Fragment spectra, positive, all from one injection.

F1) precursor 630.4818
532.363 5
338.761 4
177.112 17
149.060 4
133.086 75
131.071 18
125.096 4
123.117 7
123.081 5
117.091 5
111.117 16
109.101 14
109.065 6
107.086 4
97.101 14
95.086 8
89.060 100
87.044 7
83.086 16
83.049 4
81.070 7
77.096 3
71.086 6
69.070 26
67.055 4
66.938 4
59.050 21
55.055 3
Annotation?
Fragment formulas: 177.112 C8H17O4+, 133.086 C6H13O3+, 131.071 C6H11O3+, 89.060 C4H9O2+, 69.070 C5H9+, 59.050 C3H7O+. [M+NH4]+ of C31H64O11; a weak lead is CCCCCCCCCCCOCCOCCOCCOCCOCCOCCOCCOCCOCCOCCO or something close to it. Estimated probability 0.52. RT 5.3 min.
Candidates for C31H64O11 [M+NH4]+, with the chance of each: CCCCCCCCCCCC(O)COCCOCCOCCOCCOCCOCCOCCOCCOCCO (in silico): 0.07 | CCCCCCCCCCCOCCOCCOCCOCCOCCOCCOCCOCCOCCOCCO: 0.03 | not listed: 0.90

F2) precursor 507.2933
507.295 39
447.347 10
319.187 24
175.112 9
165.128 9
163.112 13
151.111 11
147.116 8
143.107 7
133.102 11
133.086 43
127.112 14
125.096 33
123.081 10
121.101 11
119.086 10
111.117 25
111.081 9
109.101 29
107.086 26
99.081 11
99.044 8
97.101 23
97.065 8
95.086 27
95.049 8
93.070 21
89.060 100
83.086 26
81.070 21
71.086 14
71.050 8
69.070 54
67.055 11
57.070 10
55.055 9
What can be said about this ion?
Fragments with one fitting formula: 133.086 C6H13O3+, 89.060 C4H9O2+, 69.070 C5H9+. Often a marker: 133.086 (polyethylene glycol unit), 89.060 (polyethylene glycol unit); isomers are possible. Ranked ion formulas (unconfirmed): C26H44NaO8+ 0.23; C28H43O8+ 0.13. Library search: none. RT 5.4 min.

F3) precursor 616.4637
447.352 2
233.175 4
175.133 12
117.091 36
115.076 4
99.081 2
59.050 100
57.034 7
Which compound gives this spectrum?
Main product ions: 175.133 C9H19O3+, 117.091 C6H13O2+, 59.050 C3H7O+. [M+NH4]+ of C30H62O11, probably PPG (10), CC(O)COC(C)COC(C)COC(C)COC(C)COC(C)COC(C)COC(C)COC(C)COC(C)CO. Class: Organooxygen compounds. Estimated probability 0.81. RT 5.2 min.
Candidates for C30H62O11 [M+NH4]+, with the chance of each: PPG (10), CC(O)COC(C)COC(C)COC(C)COC(C)COC(C)COC(C)COC(C)COC(C)COC(C)CO: 0.81 | CC(O)COC(C)COC(C)COC(C)COC(C)COCC(C)OCC(C)OCC(C)OCC(C)OCC(C)O: 0.06 | not listed: 0.13

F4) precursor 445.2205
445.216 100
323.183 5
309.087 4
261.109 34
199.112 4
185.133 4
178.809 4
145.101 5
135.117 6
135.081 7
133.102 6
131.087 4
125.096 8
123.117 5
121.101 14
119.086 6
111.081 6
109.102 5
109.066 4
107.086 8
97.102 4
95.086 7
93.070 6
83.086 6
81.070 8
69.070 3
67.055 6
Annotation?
Fragments with one fitting formula: 125.096 C8H13O+, 121.101 C9H13+, 107.086 C8H11+. No formula scored well. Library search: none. RT 5.4 min.

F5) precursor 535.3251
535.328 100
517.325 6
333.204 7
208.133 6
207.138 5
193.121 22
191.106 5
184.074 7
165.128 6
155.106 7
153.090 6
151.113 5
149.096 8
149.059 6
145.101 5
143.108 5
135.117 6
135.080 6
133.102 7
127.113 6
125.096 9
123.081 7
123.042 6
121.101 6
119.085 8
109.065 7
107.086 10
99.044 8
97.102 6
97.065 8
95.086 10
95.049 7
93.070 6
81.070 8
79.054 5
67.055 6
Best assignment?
Fragments with one fitting formula: 125.096 C8H13O+, 107.086 C8H11+, 95.086 C7H11+. No formula scored well. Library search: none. RT 5.2 min.

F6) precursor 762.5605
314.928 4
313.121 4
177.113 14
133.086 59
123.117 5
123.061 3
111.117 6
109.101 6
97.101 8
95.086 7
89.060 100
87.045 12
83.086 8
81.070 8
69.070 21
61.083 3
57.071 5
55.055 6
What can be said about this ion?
Fragments: 177.113 C8H17O4+, 133.086 C6H13O3+, 97.101 C7H13+, 89.060 C4H9O2+, 87.045 C4H7O2+, 69.070 C5H9+. Tentative composition C37H80NO14+. Estimated probability 0.67. RT 5.4 min.

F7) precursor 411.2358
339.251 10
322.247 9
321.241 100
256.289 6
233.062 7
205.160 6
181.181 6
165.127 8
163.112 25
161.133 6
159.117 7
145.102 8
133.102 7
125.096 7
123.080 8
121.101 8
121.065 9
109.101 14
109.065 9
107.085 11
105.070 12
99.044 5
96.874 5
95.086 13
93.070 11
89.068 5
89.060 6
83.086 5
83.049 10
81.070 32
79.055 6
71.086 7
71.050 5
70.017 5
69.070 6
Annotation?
Fragments with one fitting formula: 163.112 C11H15O+, 109.101 C8H13+, 81.070 C6H9+. Ranked ion formulas (unconfirmed): C20H36NaO7+ 0.13. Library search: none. RT 5.3 min.

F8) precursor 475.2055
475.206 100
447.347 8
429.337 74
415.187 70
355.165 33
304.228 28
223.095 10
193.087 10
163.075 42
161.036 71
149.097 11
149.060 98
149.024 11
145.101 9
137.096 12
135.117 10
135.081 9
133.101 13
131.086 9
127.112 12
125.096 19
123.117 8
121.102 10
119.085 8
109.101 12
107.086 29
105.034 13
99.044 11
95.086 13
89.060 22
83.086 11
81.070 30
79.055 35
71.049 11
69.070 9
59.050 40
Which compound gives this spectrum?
Fragments with one fitting formula: 81.070 C6H9+, 79.055 C6H7+, 59.050 C3H7O+. No formula scored well. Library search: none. RT 5.4 min.

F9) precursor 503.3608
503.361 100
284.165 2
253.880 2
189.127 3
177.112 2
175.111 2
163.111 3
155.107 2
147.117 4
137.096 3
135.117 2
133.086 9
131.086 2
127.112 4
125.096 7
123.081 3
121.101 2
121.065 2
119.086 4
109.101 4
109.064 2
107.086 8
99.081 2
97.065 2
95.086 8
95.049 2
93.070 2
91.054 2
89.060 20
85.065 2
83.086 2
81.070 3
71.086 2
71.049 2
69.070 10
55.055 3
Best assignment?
Fragments with one fitting formula: 133.086 C6H13O3+, 89.060 C4H9O2+, 69.070 C5H9+. Often a marker: 133.086 (polyethylene glycol unit), 89.060 (polyethylene glycol unit); isomers are possible. No formula scored well. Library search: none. RT 5.3 min.

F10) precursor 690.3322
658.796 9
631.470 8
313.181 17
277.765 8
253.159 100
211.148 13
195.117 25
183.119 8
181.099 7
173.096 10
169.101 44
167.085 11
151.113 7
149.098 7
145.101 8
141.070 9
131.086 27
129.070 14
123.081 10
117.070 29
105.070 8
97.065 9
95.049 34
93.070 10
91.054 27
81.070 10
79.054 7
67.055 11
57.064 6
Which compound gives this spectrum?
Assigned ions: 253.159 C18H21O+, 169.101 C13H13+, 131.086 C10H11+, 117.070 C9H9+, 95.049 C6H7O+, 91.054 C7H7+. Likely formula C32H48O15 ([M+NH4]+, ion C32H52NO15+). Estimated probability 0.78. RT 5.2 min.

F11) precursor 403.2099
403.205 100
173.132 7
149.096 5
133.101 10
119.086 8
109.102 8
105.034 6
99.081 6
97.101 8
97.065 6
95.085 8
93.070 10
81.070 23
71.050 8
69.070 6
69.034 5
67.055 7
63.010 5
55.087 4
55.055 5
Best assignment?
Fragments with one fitting formula: 133.101 C10H13+, 93.070 C7H9+, 81.070 C6H9+. No formula scored well. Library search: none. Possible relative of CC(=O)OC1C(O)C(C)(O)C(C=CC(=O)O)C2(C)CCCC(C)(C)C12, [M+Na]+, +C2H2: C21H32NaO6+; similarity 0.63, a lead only. RT 5.5 min.

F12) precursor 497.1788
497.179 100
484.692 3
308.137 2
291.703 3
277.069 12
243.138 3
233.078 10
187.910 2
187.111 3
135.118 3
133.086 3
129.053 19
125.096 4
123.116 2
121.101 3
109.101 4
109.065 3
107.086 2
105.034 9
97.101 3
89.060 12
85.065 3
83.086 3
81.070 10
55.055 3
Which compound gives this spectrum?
Tentative composition C25H30NaO9+. This scan alone may not settle the call. Estimated probability 0.85. RT 5.3 min.

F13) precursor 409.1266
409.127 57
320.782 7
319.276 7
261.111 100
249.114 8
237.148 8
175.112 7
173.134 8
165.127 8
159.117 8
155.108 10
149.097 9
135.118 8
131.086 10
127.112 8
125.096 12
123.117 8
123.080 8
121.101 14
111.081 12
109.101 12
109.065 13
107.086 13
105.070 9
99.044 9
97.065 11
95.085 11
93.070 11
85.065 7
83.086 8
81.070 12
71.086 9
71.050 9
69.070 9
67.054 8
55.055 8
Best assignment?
Fragments: 261.111 C13H18NaO4+, 121.101 C9H13+. Tentative composition C21H22NaO7+. Estimated probability 0.61. RT 5.5 min.

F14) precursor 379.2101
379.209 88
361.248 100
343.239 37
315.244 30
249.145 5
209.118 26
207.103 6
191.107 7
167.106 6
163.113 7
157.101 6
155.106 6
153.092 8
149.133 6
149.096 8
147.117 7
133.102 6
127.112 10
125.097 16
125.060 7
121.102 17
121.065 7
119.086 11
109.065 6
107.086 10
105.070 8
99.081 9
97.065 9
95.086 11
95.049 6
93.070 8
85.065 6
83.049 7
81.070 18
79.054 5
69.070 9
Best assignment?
Fragments with one fitting formula: 125.097 C8H13O+, 121.102 C9H13+, 81.070 C6H9+. No formula scored well. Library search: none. RT 5.2 min.

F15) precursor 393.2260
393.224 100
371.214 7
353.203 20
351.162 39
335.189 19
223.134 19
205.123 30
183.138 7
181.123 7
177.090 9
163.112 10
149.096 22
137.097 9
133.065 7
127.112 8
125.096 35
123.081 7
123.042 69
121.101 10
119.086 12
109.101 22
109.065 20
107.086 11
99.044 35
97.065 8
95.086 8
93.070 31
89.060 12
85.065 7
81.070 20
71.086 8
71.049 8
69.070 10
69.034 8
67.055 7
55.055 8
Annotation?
Fragments with one fitting formula: 125.096 C8H13O+, 99.044 C5H7O2+, 93.070 C7H9+. No formula scored well. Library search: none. RT 5.2 min.

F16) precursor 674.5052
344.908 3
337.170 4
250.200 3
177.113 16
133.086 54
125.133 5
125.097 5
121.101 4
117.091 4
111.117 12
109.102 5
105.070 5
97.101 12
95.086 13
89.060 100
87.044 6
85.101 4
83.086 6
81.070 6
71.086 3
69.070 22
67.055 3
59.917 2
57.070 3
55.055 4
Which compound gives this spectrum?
Fragments: 133.086 C6H13O3+, 89.060 C4H9O2+. [M+NH4]+ of C33H68O12; a weak lead is CCCCCCCCCCCOCCOCCOCCOCCOCCOCCOCCOCCOCCOCCOCCO or something close to it. Estimated probability 0.51. RT 5.3 min.

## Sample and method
Species: Homo sapiens
Acquired on: Q Exactive
Study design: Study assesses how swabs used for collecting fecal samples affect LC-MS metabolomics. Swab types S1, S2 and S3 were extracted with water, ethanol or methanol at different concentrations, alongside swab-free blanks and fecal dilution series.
Extract: 100% water
Swab type: S3
Material: feces
Method: C18 RP-UHPLC Q Exactive positive
Title: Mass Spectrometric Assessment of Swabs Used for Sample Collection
